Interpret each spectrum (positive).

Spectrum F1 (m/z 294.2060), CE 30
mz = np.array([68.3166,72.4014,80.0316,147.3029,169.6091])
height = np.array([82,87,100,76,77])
Tentative composition C17H28NO3+. A better scan would help confirm this. Some main peaks are unassigned, so the spectrum may be mixed. RT 20.8 min.

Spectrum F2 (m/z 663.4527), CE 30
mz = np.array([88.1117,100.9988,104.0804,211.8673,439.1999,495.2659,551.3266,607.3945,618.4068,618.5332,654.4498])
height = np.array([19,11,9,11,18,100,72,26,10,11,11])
Likely Tris(2,4-di-tert-butylphenyl)phosphate, CC(C)(C)c1ccc(OP(=O)(Oc2ccc(C(C)(C)C)cc2C(C)(C)C)Oc2ccc(C(C)(C)C)cc2C(C)(C)C)c(C(C)(C)C)c1 (C42H63O4P, [M+H]+). A better scan would help confirm this. RT 20.8 min.
Ranked candidates for C42H63O4P [M+H]+: Tris(2,4-di-tert-butylphenyl)phosphate, CC(C)(C)c1ccc(OP(=O)(Oc2ccc(C(C)(C)C)cc2C(C)(C)C)Oc2ccc(C(C)(C)C)cc2C(C)(C)C)c(C(C)(C)C)c1, p=0.78 | none of these, p=0.22
Peak formulas, by exact mass: 100.9988 H6O4P+ | 495.2659 C30H40O4P+ | 551.3266 C34H48O4P+

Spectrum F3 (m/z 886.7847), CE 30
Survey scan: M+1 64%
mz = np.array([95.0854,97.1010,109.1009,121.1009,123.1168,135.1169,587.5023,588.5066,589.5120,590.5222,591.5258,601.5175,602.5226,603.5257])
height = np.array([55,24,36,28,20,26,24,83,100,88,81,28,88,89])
The ion is C56H104NO6+. RT 20.9 min.

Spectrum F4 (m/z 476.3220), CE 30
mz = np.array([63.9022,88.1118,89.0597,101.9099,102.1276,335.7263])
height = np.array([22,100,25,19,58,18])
Fragments with one fitting formula: 102.1276 C6H16N+, 89.0597 C4H9O2+, 88.1118 C5H14N+. Possible markers: 89.0597 (polyethylene glycol unit). Ranked ion formulas (unconfirmed): C24H46NO8+ (63% of fragment height). RT 20.8 min.

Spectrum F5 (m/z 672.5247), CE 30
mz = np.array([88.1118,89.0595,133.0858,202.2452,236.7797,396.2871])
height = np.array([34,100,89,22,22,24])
Tentative composition C34H74NO11+. RT 20.9 min.
Peak formulas, by exact mass: 89.0595 C4H9O2+ | 133.0858 C6H13O3+

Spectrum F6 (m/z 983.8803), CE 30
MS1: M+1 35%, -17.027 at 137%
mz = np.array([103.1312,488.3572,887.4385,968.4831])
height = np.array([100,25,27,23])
Tentative composition C63H116NO6+. What was isolated is the M+1 isotope of that ion. RT 20.8 min.

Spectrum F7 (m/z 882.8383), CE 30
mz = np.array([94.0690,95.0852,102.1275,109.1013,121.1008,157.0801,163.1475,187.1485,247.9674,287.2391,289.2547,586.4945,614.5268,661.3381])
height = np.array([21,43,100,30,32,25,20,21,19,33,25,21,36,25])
Fragments with one fitting formula: 163.1475 C12H19+, 121.1008 C9H13+, 109.1013 C8H13+, 102.1275 C6H16N+, 95.0852 C7H11+. RT 20.9 min.

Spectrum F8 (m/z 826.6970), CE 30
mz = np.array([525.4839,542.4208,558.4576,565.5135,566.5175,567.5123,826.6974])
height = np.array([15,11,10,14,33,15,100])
Tentative composition C51H94NaO6+. What was isolated is the M+1 isotope of that ion. RT 20.8 min.

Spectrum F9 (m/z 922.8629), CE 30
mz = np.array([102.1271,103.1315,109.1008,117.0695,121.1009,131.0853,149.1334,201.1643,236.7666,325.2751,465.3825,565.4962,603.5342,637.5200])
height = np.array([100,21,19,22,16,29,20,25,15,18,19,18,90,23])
Tentative composition C58H114NO6+. What was isolated is the M+2 isotope of that ion. The spectrum may be mixed. RT 20.9 min.

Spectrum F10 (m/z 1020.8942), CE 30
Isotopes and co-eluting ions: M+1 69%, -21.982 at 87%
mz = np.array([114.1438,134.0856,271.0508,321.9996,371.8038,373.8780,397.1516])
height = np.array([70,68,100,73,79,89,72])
Tentative composition C66H118NO6+. A better scan would help confirm this. Some main peaks are unassigned, so the spectrum may be mixed. RT 20.9 min.

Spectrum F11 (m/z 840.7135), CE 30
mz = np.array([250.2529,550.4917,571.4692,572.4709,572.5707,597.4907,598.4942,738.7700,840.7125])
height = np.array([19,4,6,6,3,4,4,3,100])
Tentative composition C52H96NaO6+. What was isolated is the M+1 isotope of that ion. RT 20.9 min.

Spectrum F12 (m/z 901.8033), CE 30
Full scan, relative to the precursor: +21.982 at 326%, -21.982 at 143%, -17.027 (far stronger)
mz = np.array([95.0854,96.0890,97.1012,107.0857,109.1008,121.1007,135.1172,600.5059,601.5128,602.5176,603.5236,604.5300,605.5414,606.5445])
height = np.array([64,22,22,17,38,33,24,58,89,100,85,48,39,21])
Fragments with one fitting formula: 121.1007 C9H13+, 109.1008 C8H13+, 107.0857 C8H11+, 97.1012 C7H13+, 95.0854 C7H11+. RT 20.8 min.

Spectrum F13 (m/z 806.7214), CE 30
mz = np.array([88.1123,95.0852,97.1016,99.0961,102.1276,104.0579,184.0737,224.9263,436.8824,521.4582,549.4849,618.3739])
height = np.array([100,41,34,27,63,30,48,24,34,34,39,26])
Fragments with one fitting formula: 102.1276 C6H16N+, 95.0852 C7H11+, 88.1123 C5H14N+. The spectrum may be mixed. RT 20.9 min.

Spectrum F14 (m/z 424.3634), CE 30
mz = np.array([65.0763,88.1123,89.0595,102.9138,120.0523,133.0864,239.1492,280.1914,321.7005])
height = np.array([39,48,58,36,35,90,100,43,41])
Tentative composition C22H50NO6+. RT 20.8 min.
Peak formulas, by exact mass: 239.1492 C10H23O6+

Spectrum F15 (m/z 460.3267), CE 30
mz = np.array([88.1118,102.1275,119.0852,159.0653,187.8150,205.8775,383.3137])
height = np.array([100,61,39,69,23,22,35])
Ranked ion formulas (unconfirmed): C24H46NO7+ (68% of fragment height). Assuming C24H46NO7+: assigned ions: 159.0653 C7H11O4+, 119.0852 C9H11+. The spectrum may be mixed. RT 20.9 min.

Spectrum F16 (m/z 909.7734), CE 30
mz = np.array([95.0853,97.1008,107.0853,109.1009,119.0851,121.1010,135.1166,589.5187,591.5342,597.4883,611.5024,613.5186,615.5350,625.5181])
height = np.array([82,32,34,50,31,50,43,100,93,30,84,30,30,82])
Tentative composition C58H102NO6+. RT 20.8 min.

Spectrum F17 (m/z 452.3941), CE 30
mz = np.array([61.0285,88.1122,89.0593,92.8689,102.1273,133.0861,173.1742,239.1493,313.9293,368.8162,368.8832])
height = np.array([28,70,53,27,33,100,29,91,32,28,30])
Tentative composition C24H54NO6+. RT 20.8 min.
Peak formulas, by exact mass: 61.0285 C2H5O2+ | 239.1493 C10H23O6+

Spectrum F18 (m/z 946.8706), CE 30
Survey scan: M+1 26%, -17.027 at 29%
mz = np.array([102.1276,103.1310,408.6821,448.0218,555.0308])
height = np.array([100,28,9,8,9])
Tentative composition C60H114NO6+. What was isolated is the M+2 isotope of that ion. RT 20.9 min.

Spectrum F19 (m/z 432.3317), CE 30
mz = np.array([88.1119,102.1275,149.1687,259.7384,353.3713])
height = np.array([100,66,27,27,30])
Tentative composition C23H46NO6+. This ion alone may not settle the call. The spectrum may be mixed. RT 20.9 min.
Peak formulas, by exact mass: 88.1119 C5H14N+ | 102.1275 C6H16N+

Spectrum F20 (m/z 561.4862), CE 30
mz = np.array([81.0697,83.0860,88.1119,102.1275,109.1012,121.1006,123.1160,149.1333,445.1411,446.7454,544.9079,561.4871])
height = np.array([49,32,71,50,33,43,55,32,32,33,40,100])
The ion is C36H65O4+. A better scan would help confirm this. RT 20.9 min.

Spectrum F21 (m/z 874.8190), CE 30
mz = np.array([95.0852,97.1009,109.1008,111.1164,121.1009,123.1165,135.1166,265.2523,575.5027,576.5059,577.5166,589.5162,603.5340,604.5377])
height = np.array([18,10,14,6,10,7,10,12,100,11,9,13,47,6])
Tentative composition C56H108NO5+. RT 20.9 min.
Peak formulas, by exact mass: 95.0852 C7H11+ | 97.1009 C7H13+ | 109.1008 C8H13+ | 111.1164 C8H15+ | 121.1009 C9H13+ | 123.1165 C9H15+ | 135.1166 C10H15+ | 265.2523 C18H33O+ | 575.5027 C37H67O4+ | 577.5166 C37H69O4+ | 603.5340 C39H71O4+

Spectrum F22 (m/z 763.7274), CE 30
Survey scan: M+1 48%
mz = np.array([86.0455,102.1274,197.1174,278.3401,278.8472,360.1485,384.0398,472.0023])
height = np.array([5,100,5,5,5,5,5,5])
Tentative composition C48H95N2O4+. This ion alone may not settle the call. RT 20.7 min.
Peak formulas, by exact mass: 102.1274 C6H16N+ | 197.1174 C11H17O3+

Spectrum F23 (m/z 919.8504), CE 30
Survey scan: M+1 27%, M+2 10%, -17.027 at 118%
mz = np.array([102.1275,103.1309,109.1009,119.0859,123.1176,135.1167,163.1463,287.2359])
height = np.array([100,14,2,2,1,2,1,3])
The ion is C58H112NO6+. What was isolated is the M+1 isotope of that ion. RT 20.8 min.

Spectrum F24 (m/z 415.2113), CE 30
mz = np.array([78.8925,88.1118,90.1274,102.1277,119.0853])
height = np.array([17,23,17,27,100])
Tentative composition C24H31O6+. A better scan would help confirm this. RT 20.9 min.
Ranked candidates: Schizandrin, COc1cc2c(c(OC)c1OC)-c1c(cc(OC)c(OC)c1OC)CC(C)(O)C(C)C2 as [M+H-H2O]+, p=0.21 | Dimethyldibenzylidene sorbitol, Cc1ccc(C2OC3COC(c4ccc(C)c(C)c4)OC3C(C(O)CO)O2)cc1C as [M+H]+, p=0.04 | none of these, p=0.75
Peak formulas, by exact mass: 119.0853 C9H11+

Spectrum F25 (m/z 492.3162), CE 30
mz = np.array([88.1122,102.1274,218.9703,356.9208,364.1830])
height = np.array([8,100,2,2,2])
Fragments with one fitting formula: 102.1274 C6H16N+, 88.1122 C5H14N+. Ranked ion formulas (unconfirmed): C24H46NO9+ (75% of fragment height). The spectrum may be mixed. RT 20.8 min.

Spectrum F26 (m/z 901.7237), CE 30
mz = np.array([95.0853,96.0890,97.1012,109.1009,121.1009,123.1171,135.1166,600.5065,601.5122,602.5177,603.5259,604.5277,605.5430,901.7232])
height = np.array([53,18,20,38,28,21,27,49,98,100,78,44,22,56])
Ion C57H98NaO6+, likely [M+Na]+ of C57H98O6; structure open. RT 20.7 min.

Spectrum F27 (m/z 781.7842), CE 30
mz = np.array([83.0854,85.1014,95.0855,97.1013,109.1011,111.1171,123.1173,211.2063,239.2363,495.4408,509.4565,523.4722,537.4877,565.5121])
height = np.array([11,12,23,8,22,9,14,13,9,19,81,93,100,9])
Tentative composition C50H102NO4+. What was isolated is the M+1 isotope of that ion. RT 20.8 min.

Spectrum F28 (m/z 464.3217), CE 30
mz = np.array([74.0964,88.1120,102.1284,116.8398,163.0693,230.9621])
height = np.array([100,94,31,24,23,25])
Fragments with one fitting formula: 88.1120 C5H14N+, 74.0964 C4H12N+. The spectrum may be mixed. RT 20.9 min.

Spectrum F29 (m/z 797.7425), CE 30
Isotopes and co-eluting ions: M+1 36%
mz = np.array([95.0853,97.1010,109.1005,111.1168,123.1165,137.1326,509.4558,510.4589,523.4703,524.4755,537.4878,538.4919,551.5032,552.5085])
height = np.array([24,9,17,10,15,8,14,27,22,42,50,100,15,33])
The ion is C49H98NO6+. What was isolated is the M+1 isotope of that ion. RT 20.8 min.

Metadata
Mass spectrometer: Thermo Orbitrap ID-X Tribrid
Run type: pooled QC
Method: positive mode lipidomics, C18
Run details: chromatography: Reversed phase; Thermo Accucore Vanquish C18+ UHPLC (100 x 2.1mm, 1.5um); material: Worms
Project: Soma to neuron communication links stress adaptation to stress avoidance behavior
